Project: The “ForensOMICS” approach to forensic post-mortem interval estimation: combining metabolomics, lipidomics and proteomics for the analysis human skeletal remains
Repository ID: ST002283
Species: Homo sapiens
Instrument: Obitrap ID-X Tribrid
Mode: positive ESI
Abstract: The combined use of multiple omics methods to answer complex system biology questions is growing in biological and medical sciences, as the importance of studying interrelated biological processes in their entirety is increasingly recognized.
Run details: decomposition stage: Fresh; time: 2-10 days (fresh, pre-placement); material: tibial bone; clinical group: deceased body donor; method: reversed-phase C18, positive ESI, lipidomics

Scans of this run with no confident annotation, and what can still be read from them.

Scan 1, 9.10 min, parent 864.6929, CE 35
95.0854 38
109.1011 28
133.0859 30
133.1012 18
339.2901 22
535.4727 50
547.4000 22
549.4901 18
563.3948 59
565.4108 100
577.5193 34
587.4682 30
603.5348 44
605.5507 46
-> Small ions: 109.1011 C8H13+, 95.0854 C7H11+. The spectrum may be mixed.

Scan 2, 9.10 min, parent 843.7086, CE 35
89.0596 100
95.0855 32 C7H11+
133.0859 75
135.1168 25
177.1123 31
279.1594 22 C16H23O4+
509.3838 22
510.3885 36
543.4063 32
544.4084 28
546.4241 24
561.4143 53
577.5190 56 C37H69O4+
587.4314 66
-> Ion formula probably C48H95N2O9+. Another ion of the same compound would help confirm this. Estimated probability 0.69. The spectrum may be mixed.

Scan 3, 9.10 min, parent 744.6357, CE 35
83.0856 10 C6H11+
85.1012 9 C6H13+
89.0598 20
95.0856 16 C7H11+
133.0860 22
177.1124 9
215.1280 11 C11H19O4+
313.2741 79 C19H37O3+
367.2859 12 C25H37NO+•
369.3528 15 C27H45+
381.3015 11 C26H39NO+•
471.3689 100 C27H51O6+
551.5039 67 C35H67O4+
727.5574 12
-> [M+NH4]+ of C43H82O8; a weak lead is CCCCCCCCCCCCCCCC(=O)OC(CO)COCC(COC(=O)CCCC)OC(=O)CCCCCCCCCCCCCCC or something close to it. Likely class: Glycerolipids. Estimated probability 0.52. The spectrum may be mixed.

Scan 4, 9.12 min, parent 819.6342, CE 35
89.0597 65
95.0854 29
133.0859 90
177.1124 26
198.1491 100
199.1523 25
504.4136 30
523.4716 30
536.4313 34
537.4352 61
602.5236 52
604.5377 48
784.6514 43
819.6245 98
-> Small ions: 95.0854 C7H11+, 89.0597 C4H9O2+. Possible markers: 89.0597 (polyethylene glycol unit).

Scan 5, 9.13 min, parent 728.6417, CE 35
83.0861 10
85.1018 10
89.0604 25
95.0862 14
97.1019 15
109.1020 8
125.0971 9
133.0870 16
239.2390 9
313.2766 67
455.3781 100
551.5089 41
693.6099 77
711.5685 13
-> Composition C43H86NO7+; not identified further. The spectrum may be mixed.

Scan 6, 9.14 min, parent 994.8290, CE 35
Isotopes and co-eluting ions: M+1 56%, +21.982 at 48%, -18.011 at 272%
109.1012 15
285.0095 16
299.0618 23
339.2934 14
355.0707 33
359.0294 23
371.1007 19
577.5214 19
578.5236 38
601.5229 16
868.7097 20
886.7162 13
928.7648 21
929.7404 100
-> Small ions: 109.1012 C8H13+.

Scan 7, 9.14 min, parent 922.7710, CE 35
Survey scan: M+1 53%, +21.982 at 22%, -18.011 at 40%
95.0855 40 C7H11+
109.1011 31 C8H13+
121.1012 21
275.2008 34 C18H27O2+
313.2738 27 C19H37O3+
467.3739 23 C28H51O5+
575.5043 73 C37H67O4+
577.5198 100 C37H69O4+
589.4833 21 C37H65O5+
591.4991 84 C37H67O5+
605.4777 33 C37H65O6+
613.4837 22
615.4987 44
631.4940 57
-> Ion formula probably C55H104NO9+.

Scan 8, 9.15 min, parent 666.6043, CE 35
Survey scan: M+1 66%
87.0440 19 C4H7O2+
89.0597 100
95.9724 17
127.9460 18
133.0861 61
146.1291 18
194.1840 19
215.8358 17
284.2447 18
374.9129 19
404.3097 19
444.6832 19
467.4170 20
-> Likely formula C41H76O5 ([M+NH4]+, ion C41H80NO5+). Likely class: Glycerolipids. This scan alone may not settle the call. Estimated probability 0.93.

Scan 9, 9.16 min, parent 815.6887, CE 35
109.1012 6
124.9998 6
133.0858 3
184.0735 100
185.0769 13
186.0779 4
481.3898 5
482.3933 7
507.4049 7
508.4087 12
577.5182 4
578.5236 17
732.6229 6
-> Likely the lipid SM 42:2;O2 (C47H93N2O6P, [M+H]+). The selected precursor is its M+2 isotope peak. Estimated probability 0.71.

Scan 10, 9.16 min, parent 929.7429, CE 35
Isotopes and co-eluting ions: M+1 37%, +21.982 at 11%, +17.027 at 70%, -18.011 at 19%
95.0856 1 C7H11+
277.2162 1 C18H29O2+
353.2309 8
577.5192 1 C37H69O4+
602.5256 1
612.4700 1 C37H65NaO5+•
613.4833 1
614.4860 1
615.4985 1 C39H67O5+
629.4780 1
630.4813 1
647.4864 7
673.5018 7 C39H70NaO7+
929.7410 100 C55H102NaO9+ (precursor)
-> Ion formula probably C55H102NaO9+.

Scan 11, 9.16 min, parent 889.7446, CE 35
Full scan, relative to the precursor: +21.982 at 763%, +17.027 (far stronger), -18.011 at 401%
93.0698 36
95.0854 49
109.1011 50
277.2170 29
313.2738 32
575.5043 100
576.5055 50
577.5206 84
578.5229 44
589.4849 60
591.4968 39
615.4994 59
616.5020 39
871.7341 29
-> Losses from the precursor: H2O to 871.7341. Small ions: 109.1011 C8H13+, 95.0854 C7H11+, 93.0698 C7H9+.

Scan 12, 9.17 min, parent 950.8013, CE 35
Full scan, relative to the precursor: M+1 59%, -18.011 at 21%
95.0855 12 C7H11+
109.1012 15 C8H13+
121.1013 9
135.1169 12
277.2166 20 C18H29O2+
339.2903 12 C21H39O3+
491.3745 18 C30H51O5+
493.3899 100 C30H53O5+
533.4208 69 C33H57O5+
603.5354 86 C39H71O4+
615.4987 78
633.5091 29 C39H69O6+
773.6298 20
897.7532 14 C57H101O7+ loss of 2 H2O + NH3
-> Ion formula probably C57H108NO9+.

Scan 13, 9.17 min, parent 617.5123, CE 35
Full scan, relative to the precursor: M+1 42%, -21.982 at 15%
89.0596 3
133.0860 1
162.8159 1
172.8896 1
177.1122 1
313.2744 1 C19H37O3+
324.1576 1
617.5123 100 C37H70NaO5+ (precursor)
-> Ion formula probably C37H70NaO5+.

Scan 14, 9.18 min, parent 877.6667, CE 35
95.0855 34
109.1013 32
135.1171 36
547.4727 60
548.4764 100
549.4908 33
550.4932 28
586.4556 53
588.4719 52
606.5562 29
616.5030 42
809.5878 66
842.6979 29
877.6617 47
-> Small ions: 109.1013 C8H13+, 95.0855 C7H11+. The spectrum may be mixed.

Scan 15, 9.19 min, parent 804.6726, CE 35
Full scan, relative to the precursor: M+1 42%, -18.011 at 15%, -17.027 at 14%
93.0698 35 C7H9+
95.0854 63 C7H11+
109.1011 36 C8H13+
121.1011 43
135.1169 34
261.2214 70 C18H29O+
493.4262 100 C31H57O4+
507.3681 71 C30H51O6+
515.4111 52 C33H55O4+
517.4257 39 C33H57O4+
545.4571 36 C35H61O4+
573.4882 46 C37H65O4+
577.5181 34 C37H69O4+
771.6193 57
-> Ion formula probably C49H90NO7+.

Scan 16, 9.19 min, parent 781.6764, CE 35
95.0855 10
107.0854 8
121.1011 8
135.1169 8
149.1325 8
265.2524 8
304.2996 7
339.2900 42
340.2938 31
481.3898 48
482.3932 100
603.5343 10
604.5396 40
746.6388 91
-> Likely formula C47H86O7 ([M+NH4]+, ion C47H90NO7+). Likely class: Glycerolipids. The selected precursor is its M+1 isotope peak. Estimated probability 0.90.

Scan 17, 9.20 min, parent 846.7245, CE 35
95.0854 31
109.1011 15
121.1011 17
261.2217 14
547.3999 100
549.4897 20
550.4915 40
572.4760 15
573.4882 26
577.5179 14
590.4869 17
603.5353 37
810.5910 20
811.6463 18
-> Small ions: 109.1011 C8H13+, 95.0854 C7H11+.

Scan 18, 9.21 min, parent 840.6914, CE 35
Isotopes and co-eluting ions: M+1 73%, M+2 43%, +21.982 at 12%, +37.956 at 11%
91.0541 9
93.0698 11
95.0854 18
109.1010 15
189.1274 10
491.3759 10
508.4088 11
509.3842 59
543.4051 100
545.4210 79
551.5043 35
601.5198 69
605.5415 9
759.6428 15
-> Small ions: 109.1010 C8H13+, 95.0854 C7H11+, 93.0698 C7H9+, 91.0541 C7H7+.

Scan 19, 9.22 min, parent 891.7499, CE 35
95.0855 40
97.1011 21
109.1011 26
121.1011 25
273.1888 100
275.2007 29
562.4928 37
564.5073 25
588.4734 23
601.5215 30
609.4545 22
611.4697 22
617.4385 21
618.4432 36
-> Small ions: 109.1011 C8H13+, 97.1011 C7H13+, 95.0855 C7H11+. The spectrum may be mixed.

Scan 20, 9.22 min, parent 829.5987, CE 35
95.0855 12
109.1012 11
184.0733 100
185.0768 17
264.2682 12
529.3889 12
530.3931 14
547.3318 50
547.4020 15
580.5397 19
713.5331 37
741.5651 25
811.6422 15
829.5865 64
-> Small ions: 109.1012 C8H13+, 95.0855 C7H11+. The spectrum may be mixed.

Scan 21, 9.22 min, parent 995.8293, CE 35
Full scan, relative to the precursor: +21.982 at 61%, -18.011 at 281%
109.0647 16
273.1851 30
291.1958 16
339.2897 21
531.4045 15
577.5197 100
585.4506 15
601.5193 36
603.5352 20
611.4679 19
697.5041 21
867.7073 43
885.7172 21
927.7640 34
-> Losses from the precursor: C5H8 to 927.7640. Small ions: 109.0647 C7H9O+.

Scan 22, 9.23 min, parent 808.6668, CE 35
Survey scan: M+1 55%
95.0855 4 C7H11+
97.1012 8 C7H13+
107.0855 4
109.1011 3
121.1012 3
125.0962 12 C8H13O+
189.1124 14 C9H17O4+
227.1281 56 C12H19O4+
247.2421 3
265.2531 5 C18H33O+
491.3743 17 C30H51O5+
509.3847 100 C30H53O6+
603.5355 30 C39H71O4+
773.6297 40 C48H85O7+ loss of H2O + NH3
-> Ion formula probably C48H90NO8+.

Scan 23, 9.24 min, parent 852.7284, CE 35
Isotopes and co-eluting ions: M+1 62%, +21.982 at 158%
95.0854 42 C7H11+
109.1011 44 C8H13+
133.1012 38
271.1541 34 C14H23O5+
495.3690 65 C29H51O6+
521.3843 100
523.4728 65 C33H63O4+
537.4162 31 C32H57O6+
553.4104 45 C32H57O7+
555.4258 55 C32H59O7+
563.4664 78 C35H63O5+
577.5203 86 C37H69O4+
591.4978 38 C37H67O5+
605.5507 64 C39H73O4+
-> Ion formula probably C51H98NO8+. Estimated probability 0.55.

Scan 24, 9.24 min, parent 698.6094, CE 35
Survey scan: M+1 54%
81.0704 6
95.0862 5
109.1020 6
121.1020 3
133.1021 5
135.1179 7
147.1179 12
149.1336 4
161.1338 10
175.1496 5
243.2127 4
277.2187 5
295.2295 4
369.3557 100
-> Ion formula probably C45H80NO4+. This scan alone may not settle the call. Much of the strong signal is not assigned to this ion.

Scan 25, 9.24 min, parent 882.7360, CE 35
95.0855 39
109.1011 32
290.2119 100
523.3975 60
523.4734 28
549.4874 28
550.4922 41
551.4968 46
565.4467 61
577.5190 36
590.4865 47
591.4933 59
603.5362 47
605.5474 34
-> Small ions: 109.1011 C8H13+, 95.0855 C7H11+.

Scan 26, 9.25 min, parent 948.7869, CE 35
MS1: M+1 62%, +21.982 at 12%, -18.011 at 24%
95.0854 31 C7H11+
109.1011 29 C8H13+
121.1010 21
275.2010 30 C18H27O2+
277.2163 21 C18H29O2+
293.2115 30 C18H29O3+
339.2903 24 C21H39O3+
493.3901 43 C30H53O5+
601.5204 29 C39H69O4+
603.5358 100 C39H71O4+
613.4833 46
615.4998 40 C39H67O5+
617.5151 44 C39H69O5+
631.4941 75 C39H67O6+
-> Ion formula probably C57H106NO9+.

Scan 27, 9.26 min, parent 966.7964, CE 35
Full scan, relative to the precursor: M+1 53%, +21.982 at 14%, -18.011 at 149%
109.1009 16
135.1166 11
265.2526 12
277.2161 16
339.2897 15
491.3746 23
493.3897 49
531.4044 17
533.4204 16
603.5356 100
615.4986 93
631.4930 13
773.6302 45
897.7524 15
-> Small ions: 109.1009 C8H13+.

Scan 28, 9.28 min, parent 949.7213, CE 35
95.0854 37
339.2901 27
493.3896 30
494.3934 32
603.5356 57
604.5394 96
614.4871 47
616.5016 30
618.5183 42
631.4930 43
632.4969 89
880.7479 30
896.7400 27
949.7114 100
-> Small ions: 95.0854 C7H11+. The spectrum may be mixed.

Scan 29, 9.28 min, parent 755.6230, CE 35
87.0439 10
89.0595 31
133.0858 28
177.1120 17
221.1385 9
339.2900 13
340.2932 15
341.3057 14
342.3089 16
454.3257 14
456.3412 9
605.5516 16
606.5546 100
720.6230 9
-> Small ions: 89.0595 C4H9O2+, 87.0439 C4H7O2+. Possible markers: 89.0595 (polyethylene glycol unit). The spectrum may be mixed.
